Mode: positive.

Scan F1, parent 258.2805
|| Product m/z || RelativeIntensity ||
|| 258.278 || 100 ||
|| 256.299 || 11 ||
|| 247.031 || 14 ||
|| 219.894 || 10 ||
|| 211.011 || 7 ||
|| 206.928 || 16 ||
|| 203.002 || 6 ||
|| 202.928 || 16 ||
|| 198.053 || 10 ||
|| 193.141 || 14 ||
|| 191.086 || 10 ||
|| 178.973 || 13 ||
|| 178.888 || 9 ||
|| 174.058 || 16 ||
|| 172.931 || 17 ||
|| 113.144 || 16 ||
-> Best ion formula, uncertain: C16H36NO+. This scan alone may not settle the call. Much of the strong signal is not assigned to this ion. Retention 9.5 min.

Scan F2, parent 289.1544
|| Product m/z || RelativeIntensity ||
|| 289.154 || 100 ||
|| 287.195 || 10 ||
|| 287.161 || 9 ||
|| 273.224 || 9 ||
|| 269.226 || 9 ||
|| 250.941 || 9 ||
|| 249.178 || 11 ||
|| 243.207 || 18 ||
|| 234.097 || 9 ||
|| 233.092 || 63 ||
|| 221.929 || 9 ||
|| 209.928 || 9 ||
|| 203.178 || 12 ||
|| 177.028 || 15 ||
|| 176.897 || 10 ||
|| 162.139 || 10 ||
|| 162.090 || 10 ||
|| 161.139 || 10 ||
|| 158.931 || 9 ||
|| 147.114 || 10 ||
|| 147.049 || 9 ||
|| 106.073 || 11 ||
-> Best ion formula, uncertain: C12H27NaO4P+. Retention 8.9 min.

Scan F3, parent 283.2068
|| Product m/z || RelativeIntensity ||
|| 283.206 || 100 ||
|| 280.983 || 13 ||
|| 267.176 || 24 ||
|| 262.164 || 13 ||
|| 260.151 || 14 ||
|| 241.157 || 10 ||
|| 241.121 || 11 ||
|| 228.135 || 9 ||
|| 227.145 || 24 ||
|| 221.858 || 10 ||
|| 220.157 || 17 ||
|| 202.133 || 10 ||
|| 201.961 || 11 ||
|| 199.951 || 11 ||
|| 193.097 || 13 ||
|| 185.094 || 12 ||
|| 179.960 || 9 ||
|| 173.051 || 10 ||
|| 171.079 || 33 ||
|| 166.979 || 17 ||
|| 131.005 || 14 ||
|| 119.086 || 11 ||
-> Best ion formula, uncertain: C20H27O+. Retention 11.4 min.

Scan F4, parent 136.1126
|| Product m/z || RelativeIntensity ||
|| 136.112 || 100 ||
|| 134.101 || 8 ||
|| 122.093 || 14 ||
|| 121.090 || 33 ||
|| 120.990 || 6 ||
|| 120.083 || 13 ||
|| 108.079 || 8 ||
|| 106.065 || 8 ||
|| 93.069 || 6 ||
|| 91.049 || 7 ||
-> Composition C9H14N+; not identified further. This scan alone may not settle the call. (p = 0.98). Retention 11.9 min.
Fragment ions: 93.069: C7H9+ (C2H5N lost) | 106.065: C7H8N+ (C2H6 lost) | 108.079: C7H10N+ (C2H4 lost) | 136.112: C9H14N+ precursor

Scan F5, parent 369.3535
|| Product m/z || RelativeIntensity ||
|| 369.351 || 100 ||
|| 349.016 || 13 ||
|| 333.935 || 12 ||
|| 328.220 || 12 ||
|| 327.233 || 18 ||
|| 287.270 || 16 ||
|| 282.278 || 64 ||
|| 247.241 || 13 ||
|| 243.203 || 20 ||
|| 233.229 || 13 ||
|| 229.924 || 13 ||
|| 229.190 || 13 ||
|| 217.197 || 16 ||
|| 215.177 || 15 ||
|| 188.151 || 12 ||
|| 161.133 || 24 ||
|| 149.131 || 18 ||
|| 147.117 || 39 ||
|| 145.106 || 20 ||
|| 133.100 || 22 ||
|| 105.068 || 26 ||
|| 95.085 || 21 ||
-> Best ion formula, uncertain: C27H45+. This scan alone may not settle the call. Retention 11.8 min.

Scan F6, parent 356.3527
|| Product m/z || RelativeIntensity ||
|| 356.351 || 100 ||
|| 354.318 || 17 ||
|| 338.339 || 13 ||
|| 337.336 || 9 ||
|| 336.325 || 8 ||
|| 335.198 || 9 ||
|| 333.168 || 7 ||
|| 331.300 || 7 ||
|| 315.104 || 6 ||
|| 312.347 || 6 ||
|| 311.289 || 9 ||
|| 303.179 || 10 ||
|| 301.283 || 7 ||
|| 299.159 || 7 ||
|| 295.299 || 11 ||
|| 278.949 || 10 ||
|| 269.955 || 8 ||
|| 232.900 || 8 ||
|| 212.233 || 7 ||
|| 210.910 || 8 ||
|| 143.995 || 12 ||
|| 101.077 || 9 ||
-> Best ion formula, uncertain: C22H46NO2+. This scan alone may not settle the call. Retention 9.6 min.

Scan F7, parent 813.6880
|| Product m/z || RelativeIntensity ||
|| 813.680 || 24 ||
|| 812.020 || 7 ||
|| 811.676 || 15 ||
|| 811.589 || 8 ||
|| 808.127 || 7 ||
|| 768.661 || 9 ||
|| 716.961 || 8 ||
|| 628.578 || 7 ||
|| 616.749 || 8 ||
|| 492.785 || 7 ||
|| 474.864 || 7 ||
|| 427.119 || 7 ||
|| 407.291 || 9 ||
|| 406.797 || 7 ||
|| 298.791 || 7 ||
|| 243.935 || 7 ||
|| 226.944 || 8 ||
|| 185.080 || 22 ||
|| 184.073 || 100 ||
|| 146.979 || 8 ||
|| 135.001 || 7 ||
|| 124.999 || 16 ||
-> Probably SM 42:2;O2, C47H93N2O6P, as [M+H]+. (p = 0.74). Retention 11.8 min.
Fragment ions: 628.578: C38H79NO3P+ | 768.661: C46H91NO5P+ (CH3NO lost) | 813.680: C47H94N2O6P+ precursor

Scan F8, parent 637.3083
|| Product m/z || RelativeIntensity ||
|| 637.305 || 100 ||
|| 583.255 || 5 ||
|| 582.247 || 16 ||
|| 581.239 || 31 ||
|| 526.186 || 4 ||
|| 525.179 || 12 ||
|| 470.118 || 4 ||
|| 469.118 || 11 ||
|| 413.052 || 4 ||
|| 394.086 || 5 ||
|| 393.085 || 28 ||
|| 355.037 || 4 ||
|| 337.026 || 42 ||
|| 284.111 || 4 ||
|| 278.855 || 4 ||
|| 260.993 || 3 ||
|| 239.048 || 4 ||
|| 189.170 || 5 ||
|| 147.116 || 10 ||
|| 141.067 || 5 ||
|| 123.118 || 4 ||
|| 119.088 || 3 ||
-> Best ion formula, uncertain: C33H51O8P2+. (p = 0.58). Retention 12.2 min.
Ranked candidates for C33H50O8P2 [M+H]+: CC(C)(C)c1ccc(OP2(=O)OCC3(CO2)COP(=O)(Oc2ccc(C(C)(C)C)cc2C(C)(C)C)OC3)c(C(C)(C)C)c1, p=0.47 | not listed, p=0.53
Fragment ions: 123.118: C9H15+ | 141.067: C4H14O3P+ | 147.116: C11H15+ | 393.085: C15H23O8P2+ | 413.052: C17H19O8P2+ | 469.118: C21H27O8P2+ | 525.179: C25H35O8P2+ | 581.239: C29H43O8P2+ (C4H8 lost) | 583.255: C29H45O8P2+ (C4H6 lost) | 637.305: C33H51O8P2+ precursor

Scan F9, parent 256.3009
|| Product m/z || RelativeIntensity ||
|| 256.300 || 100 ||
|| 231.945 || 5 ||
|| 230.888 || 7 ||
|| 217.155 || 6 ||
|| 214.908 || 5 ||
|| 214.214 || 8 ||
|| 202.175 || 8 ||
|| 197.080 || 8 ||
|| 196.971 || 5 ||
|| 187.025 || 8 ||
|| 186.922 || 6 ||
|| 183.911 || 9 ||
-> Best ion formula, uncertain: C17H38N+. Retention 9.8 min.

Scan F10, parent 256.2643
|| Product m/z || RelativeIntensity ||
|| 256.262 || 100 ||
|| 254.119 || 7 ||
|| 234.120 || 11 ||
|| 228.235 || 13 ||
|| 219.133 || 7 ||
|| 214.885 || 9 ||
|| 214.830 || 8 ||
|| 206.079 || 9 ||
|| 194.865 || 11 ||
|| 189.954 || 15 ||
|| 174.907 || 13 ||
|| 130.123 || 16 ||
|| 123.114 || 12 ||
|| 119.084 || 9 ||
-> Best ion formula, uncertain: C16H34NO+. This scan alone may not settle the call. Retention 11.4 min.

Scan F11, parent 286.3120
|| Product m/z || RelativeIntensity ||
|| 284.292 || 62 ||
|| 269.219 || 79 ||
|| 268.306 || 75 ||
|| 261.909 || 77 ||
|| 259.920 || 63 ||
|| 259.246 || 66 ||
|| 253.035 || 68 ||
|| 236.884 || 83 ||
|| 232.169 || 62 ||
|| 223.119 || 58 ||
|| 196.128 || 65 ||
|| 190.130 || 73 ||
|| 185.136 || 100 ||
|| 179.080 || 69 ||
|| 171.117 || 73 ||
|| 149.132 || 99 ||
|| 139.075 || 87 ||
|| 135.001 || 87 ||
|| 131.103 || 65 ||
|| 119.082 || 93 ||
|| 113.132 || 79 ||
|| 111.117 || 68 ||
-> Best ion formula, uncertain: C18H40NO+. This scan alone may not settle the call. Retention 10.4 min.

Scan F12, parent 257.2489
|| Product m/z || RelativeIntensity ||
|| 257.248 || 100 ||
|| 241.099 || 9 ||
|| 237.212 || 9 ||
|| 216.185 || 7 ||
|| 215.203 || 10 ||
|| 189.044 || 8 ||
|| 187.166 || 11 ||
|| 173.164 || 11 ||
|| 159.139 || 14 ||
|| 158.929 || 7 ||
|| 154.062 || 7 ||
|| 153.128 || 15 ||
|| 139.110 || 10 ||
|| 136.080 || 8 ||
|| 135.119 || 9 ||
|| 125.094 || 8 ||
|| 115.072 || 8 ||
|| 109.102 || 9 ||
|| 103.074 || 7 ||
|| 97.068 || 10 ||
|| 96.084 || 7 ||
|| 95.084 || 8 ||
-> Best ion formula, uncertain: C16H33O2+. Retention 12.3 min.

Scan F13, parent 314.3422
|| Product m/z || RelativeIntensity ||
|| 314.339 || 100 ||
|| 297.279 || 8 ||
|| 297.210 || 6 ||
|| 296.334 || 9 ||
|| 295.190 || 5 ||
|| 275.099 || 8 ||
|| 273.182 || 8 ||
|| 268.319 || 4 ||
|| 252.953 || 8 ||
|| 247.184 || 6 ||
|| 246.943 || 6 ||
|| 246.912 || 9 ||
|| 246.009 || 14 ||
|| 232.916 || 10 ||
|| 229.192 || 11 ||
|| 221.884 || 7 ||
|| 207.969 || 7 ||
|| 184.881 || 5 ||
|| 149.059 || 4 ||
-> Best ion formula, uncertain: C20H44NO+. This scan alone may not settle the call. Retention 10.2 min.

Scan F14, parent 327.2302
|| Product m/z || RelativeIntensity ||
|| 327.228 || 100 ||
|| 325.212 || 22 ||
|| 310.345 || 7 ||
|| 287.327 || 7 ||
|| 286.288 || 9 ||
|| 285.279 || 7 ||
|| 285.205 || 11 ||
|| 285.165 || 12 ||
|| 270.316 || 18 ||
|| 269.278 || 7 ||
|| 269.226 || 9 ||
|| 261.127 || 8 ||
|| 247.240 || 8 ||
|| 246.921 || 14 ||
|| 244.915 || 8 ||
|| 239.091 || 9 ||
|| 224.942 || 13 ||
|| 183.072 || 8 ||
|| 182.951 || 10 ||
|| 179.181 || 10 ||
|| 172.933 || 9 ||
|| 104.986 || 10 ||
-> Best ion formula, uncertain: C20H32NaO2+. This ion alone may not settle the call. Retention 10.3 min.

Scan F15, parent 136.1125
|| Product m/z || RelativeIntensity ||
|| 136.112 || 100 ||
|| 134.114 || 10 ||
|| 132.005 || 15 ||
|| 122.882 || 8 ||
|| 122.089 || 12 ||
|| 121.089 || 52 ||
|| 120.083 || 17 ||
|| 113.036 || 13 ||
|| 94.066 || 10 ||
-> Composition C9H14N+; not identified further. Retention 11.3 min.

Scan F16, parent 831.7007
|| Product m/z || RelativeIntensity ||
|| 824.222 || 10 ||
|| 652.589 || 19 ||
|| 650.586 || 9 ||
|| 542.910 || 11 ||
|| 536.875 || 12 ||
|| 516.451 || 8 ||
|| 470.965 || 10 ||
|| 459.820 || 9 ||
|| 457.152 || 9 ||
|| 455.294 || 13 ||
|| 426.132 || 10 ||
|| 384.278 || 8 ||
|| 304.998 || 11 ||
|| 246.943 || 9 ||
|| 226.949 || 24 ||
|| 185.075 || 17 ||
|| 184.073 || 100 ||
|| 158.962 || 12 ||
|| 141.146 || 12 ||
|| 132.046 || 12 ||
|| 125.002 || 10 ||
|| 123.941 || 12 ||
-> A weak lead: SM 42:0;O4, C47H97N2O8P, [M+H-H2O]+. Retention 12.3 min.

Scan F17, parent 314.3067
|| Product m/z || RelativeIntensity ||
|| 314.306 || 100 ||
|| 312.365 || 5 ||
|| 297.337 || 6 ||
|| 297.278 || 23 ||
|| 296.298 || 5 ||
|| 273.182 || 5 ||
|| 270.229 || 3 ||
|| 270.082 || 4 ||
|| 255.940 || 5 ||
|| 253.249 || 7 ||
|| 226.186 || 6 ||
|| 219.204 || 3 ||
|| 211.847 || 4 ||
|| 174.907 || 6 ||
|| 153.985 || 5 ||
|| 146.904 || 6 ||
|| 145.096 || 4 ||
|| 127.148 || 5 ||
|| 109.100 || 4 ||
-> Best ion formula, uncertain: C19H40NO2+. Retention 11.3 min.

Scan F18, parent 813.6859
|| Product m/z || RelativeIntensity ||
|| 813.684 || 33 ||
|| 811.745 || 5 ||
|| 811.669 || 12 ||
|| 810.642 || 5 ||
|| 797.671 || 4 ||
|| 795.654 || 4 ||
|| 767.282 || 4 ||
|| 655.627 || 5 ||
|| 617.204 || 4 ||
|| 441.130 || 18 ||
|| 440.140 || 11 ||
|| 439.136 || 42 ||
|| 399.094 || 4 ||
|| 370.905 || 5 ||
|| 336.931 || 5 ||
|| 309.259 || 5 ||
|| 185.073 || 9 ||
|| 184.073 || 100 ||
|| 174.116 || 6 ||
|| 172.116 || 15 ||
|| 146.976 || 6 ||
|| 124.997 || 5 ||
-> Probably SM 42:2;O2, C47H93N2O6P, as [M+H]+. (p = 0.74). Retention 12.3 min.
Fragment ions: 124.997: C4HN2O3+ | 309.259: C23H33+ | 813.684: C47H94N2O6P+ precursor

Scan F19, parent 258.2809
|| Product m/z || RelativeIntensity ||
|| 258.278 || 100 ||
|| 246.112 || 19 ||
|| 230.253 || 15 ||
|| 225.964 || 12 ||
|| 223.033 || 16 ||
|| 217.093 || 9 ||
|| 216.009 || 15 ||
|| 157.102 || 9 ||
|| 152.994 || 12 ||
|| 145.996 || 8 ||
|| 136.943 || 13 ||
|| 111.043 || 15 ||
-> Best ion formula, uncertain: C16H36NO+. This scan alone may not settle the call. Much of the strong signal is not assigned to this ion. Retention 9.2 min.

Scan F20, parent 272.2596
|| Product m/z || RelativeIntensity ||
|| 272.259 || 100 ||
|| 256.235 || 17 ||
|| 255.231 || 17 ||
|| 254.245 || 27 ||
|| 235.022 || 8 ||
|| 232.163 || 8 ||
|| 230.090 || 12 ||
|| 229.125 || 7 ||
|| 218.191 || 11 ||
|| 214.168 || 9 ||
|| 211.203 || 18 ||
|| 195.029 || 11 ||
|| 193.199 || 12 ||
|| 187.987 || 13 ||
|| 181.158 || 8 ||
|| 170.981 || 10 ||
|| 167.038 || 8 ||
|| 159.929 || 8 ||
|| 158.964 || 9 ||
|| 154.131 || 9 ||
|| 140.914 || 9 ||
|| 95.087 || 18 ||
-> Composition C16H34NO2+; not identified further. Retention 9.4 min.

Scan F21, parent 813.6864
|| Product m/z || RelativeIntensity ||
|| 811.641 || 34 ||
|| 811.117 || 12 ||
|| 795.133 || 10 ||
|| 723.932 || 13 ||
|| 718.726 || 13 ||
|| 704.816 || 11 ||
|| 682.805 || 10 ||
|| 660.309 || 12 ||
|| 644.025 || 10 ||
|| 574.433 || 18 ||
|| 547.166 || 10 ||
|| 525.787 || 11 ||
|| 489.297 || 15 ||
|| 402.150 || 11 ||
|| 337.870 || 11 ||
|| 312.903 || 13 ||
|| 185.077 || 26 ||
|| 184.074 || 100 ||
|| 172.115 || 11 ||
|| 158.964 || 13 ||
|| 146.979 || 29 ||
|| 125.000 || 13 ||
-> Likely formula C47H93N2O6P ([M+H]+, ion C47H94N2O6P+). Retention 11.8 min.

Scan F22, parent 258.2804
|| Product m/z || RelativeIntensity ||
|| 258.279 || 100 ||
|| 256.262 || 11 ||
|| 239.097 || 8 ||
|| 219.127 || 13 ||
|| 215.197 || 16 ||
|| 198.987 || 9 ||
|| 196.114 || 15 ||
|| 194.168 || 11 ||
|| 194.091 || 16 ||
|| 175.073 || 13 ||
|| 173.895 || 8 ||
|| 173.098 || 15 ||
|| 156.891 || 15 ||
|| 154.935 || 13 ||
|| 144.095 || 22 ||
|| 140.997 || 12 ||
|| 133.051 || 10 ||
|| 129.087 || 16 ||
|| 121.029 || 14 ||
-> Best ion formula, uncertain: C16H36NO+. This scan alone may not settle the call. Much of the strong signal is not assigned to this ion. Retention 9.4 min.

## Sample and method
Source: Streptococcus mitis
MS platform: maXis
Material: biofilm extract
Title: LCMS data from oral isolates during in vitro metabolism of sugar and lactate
Tags: oral bacteria
